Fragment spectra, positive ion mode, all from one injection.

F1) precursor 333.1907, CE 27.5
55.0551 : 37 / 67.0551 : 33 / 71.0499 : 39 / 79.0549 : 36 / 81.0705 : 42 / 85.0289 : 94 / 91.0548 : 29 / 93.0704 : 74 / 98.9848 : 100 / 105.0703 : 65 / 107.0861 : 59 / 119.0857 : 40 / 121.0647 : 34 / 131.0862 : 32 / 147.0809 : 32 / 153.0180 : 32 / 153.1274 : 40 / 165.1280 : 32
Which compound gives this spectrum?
Losses from the precursor: C6H12O6 to 153.1274. Likely formula C16H28O7 ([M+H]+, ion C16H29O7+).

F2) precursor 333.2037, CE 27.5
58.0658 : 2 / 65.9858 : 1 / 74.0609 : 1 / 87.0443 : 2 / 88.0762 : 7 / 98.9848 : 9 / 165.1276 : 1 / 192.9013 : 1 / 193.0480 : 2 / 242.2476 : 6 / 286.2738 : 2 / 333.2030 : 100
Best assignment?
Small ions: 165.1276 C11H17O+, 88.0762 C4H10NO+, 87.0443 C4H7O2+. No confident formula. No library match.

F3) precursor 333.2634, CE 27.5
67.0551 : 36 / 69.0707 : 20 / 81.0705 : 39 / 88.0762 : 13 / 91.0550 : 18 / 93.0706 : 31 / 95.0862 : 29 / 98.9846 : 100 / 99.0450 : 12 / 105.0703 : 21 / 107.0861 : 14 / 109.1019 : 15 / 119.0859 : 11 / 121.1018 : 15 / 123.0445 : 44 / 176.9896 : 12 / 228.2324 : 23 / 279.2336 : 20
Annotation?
Best ion formula, uncertain: C18H37O5+.

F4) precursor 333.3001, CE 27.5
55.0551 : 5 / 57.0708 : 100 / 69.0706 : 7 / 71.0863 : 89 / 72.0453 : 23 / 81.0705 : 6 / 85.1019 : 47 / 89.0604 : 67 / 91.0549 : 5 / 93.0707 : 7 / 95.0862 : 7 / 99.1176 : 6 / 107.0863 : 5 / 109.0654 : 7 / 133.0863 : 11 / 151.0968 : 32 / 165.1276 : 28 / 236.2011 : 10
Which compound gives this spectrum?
Tentatively 2-[2-(2-tridecoxyethoxy)ethoxy]ethanol, CCCCCCCCCCCCCOCCOCCOCCO or a related isomer (C19H40O4, [M+H]+). Likely class: Organooxygen compounds.
Ranked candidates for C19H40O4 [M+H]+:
  2-[2-(2-tridecoxyethoxy)ethoxy]ethanol, CCCCCCCCCCCCCOCCOCCOCCO (61%)
  2-[2-[2-(11-methyldodecoxy)ethoxy]ethoxy]ethanol, CC(C)CCCCCCCCCCOCCOCCOCCO (4%)
  not listed (35%)

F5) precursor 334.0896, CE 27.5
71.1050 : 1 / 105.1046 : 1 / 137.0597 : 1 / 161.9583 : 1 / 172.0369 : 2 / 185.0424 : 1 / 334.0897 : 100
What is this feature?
Losses from the precursor: C6H10O5 to 172.0369. Best ion formula, uncertain: C14H17NNaO7+.
Ranked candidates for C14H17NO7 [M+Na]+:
  OCC1OC(OC2C(O)=Nc3ccccc32)C(O)C(O)C1O (12%)
  N#CCc1ccc(O)c(OC2OC(CO)C(O)C(O)C2O)c1 (3%)
  not listed (85%)

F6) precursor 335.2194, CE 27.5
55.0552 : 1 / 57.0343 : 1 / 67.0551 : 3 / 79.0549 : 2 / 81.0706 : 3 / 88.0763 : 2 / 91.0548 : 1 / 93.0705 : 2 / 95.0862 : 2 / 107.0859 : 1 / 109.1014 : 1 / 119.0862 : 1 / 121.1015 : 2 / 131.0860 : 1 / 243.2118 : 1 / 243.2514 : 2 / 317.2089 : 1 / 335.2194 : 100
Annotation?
Losses from the precursor: H2O to 317.2089. Likely formula C18H32O4 ([M+Na]+, ion C18H32NaO4+).

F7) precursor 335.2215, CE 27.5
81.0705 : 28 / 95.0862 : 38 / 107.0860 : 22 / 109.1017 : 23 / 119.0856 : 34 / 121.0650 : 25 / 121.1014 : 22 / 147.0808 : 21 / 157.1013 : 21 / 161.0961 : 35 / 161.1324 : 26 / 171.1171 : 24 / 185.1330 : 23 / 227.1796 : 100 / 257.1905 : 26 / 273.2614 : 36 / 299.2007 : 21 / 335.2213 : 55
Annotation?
Losses from the precursor: 2 H2O to 299.2007. Small ions: 171.1171 C13H15+, 161.1324 C12H17+, 121.0650 C8H9O+, 119.0856 C9H11+, 95.0862 C7H11+. No confident formula. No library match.

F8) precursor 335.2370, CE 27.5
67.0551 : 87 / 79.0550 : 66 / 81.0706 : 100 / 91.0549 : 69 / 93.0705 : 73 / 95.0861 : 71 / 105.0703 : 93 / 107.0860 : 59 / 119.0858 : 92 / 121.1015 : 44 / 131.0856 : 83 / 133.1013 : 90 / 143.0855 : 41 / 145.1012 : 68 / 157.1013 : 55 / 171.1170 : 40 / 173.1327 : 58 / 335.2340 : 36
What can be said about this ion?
Small ions: 133.1013 C10H13+, 131.0856 C10H11+, 119.0858 C9H11+, 105.0703 C8H9+, 93.0705 C7H9+. No confident formula. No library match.

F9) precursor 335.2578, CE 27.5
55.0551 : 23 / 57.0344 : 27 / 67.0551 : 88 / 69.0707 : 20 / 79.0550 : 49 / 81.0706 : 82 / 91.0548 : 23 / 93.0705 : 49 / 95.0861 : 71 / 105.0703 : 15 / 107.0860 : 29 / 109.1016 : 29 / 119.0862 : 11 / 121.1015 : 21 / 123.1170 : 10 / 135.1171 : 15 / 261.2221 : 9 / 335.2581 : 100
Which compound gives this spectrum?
A weak lead: MG 18:3, C21H36O4, [M+H-H2O]+.

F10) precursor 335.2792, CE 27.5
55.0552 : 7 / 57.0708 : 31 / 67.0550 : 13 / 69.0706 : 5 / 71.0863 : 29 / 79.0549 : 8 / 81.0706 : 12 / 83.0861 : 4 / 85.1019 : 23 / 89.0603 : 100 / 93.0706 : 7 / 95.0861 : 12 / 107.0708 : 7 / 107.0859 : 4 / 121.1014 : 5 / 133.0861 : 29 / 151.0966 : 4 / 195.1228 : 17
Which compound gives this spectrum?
Tentatively 2-[2-[2-(2-decoxyethoxy)ethoxy]ethoxy]ethanol, CCCCCCCCCCOCCOCCOCCOCCO or a related isomer (C18H38O5, [M+H]+). Likely class: Organooxygen compounds.
Ranked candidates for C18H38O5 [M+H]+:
  2-[2-[2-(2-decoxyethoxy)ethoxy]ethoxy]ethanol, CCCCCCCCCCOCCOCCOCCOCCO (67%)
  not listed (33%)

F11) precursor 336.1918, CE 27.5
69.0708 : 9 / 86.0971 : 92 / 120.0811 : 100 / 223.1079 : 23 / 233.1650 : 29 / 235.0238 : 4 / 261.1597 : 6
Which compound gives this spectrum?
Tentatively Leu-Phe-Gly, CC(C)CC(N)C(=O)NC(Cc1ccccc1)C(=O)NCC(=O)O or a related isomer (C17H25N3O4, [M+H]+). Likely class: Polypeptides.
Ranked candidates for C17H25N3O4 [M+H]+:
  Leu-Phe-Gly, CC(C)CC(N)C(=O)NC(Cc1ccccc1)C(=O)NCC(=O)O (38%)
  Ile-Phe-Gly, CCC(C)C(N)C(=O)NC(Cc1ccccc1)C(=O)NCC(=O)O (7%)
  not listed (55%)

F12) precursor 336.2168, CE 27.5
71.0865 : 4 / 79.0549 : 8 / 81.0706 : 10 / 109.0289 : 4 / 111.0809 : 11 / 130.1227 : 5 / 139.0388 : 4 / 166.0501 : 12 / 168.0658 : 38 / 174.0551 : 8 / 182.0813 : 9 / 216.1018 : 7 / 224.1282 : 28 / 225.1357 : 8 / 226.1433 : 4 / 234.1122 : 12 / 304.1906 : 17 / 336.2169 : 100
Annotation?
Losses from the precursor: CH4O to 304.1906. Best ion formula, uncertain: C19H30NO4+.

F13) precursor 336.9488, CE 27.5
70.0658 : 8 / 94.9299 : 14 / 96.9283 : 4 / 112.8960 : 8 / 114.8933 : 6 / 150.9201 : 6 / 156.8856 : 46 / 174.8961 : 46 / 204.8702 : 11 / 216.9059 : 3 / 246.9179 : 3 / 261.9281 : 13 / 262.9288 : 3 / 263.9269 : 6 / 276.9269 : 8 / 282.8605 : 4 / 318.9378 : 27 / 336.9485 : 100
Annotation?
Reads as inorganic or metal-containing ion.

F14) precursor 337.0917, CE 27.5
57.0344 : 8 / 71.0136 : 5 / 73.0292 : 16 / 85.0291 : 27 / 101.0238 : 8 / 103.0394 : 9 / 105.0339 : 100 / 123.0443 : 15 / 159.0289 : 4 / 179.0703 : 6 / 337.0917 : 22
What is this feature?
Best ion formula, uncertain: C16H17O8+.

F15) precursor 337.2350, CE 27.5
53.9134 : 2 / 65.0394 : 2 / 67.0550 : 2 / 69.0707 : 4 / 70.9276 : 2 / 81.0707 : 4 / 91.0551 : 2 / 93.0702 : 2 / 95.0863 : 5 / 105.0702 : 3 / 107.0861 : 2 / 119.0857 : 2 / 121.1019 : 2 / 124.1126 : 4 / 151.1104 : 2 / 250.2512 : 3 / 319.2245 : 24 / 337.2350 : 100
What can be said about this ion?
Losses from the precursor: H2O to 319.2245. Best ion formula, uncertain: C18H34NaO4+.

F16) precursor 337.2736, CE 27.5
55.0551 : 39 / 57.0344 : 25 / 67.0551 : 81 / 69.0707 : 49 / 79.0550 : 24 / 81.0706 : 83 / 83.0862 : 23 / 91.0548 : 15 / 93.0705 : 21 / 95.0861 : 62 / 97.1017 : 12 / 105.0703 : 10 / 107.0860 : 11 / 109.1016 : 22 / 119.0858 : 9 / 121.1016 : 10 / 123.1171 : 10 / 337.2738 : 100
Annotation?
Likely the lipid MG 18:2 (C21H38O4, [M+H-H2O]+).

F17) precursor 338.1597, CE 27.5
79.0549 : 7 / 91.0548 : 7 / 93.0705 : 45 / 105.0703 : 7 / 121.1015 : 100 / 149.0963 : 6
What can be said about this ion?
Best ion formula, uncertain: C17H24NO6+.

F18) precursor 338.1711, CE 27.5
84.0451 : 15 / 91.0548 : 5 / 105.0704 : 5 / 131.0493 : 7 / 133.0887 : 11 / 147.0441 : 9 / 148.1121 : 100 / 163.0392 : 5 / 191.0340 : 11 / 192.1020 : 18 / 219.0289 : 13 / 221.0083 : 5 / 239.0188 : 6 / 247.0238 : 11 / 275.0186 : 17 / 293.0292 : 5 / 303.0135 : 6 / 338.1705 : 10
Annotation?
Small ions: 148.1121 C10H14N+, 105.0704 C8H9+. Candidate ion formulas, none certain: C16H24N3O5+ (52% of fragment height). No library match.

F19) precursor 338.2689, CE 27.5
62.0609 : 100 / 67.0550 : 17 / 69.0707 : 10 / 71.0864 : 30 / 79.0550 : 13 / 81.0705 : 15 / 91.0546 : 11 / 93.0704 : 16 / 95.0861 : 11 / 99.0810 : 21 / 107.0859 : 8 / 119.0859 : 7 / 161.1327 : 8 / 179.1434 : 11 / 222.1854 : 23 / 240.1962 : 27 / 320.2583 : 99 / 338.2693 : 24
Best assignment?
Losses from the precursor: H2O to 320.2583. Likely the lipid NAE 18:3;O (C20H35NO3, [M+H]+).

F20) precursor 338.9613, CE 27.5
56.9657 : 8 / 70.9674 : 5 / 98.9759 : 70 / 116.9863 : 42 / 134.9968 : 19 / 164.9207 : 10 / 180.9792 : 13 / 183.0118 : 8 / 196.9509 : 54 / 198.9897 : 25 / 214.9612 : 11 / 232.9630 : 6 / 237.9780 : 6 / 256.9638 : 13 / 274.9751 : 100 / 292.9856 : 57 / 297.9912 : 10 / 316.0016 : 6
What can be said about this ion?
Reads as inorganic or metal-containing ion.

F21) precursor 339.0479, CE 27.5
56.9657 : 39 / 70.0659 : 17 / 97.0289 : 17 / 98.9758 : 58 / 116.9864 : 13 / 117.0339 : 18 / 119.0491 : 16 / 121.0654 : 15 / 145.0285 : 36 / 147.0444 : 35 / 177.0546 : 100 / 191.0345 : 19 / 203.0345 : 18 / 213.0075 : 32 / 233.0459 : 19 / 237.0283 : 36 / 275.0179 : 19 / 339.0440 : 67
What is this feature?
Small ions: 121.0654 C8H9O+, 97.0289 C5H5O2+. No confident formula. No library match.

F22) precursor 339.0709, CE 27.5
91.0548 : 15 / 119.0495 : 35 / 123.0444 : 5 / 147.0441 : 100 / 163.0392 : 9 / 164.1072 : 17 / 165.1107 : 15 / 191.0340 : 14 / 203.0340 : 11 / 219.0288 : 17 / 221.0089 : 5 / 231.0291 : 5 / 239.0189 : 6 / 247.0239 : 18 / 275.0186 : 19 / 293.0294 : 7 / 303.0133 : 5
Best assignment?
Small ions: 123.0444 C7H7O2+, 91.0548 C7H7+. Often a marker: 91.0548 (benzyl or tropylium); isomers are possible. Candidate ion formulas, none certain: C15H15O9+ (83% of fragment height). Top candidate: [M+H]+ of C15H14O9. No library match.

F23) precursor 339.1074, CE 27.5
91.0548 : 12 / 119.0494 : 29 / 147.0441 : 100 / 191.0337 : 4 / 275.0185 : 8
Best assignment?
Tentatively 4-P-Coumaroylquinic acid, O=C(C=Cc1ccc(O)cc1)OC1C(O)CC(O)(C(=O)O)CC1O or a related isomer (C16H18O8, [M+H]+).
Ranked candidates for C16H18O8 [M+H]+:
  O=C(C=Cc1ccc(O)cc1)OC1CC(O)(C(=O)O)CC(O)C1O (30%)
  4-P-Coumaroylquinic acid, O=C(C=Cc1ccc(O)cc1)OC1C(O)CC(O)(C(=O)O)CC1O (12%)
  not listed (58%)

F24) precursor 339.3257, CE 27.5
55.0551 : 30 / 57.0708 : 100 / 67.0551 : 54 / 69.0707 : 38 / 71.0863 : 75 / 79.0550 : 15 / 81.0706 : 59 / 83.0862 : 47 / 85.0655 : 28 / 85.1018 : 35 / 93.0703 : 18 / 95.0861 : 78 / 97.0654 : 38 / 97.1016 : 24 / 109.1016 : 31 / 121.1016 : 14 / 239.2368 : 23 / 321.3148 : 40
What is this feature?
Losses from the precursor: H2O to 321.3148. Tentatively 8-hydroxydocosanoic acid, CCCCCCCCCCCCCCC(O)CCCCCCC(=O)O or a related isomer (C22H44O3, [M+H-H2O]+). Likely class: Fatty Acyls.

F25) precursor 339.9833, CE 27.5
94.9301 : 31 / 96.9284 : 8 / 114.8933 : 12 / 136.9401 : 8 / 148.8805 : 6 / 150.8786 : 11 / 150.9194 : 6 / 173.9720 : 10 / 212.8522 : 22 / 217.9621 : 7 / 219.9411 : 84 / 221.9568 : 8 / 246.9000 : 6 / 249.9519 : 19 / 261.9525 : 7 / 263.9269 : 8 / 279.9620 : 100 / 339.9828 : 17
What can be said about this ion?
Reads as inorganic or metal-containing ion.

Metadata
Study organism: Persicaria chinensis
Acquired on: Q Exactive
Study: Reference metabolome of Persicaria chinensis, several tissues, redundant spectra removed
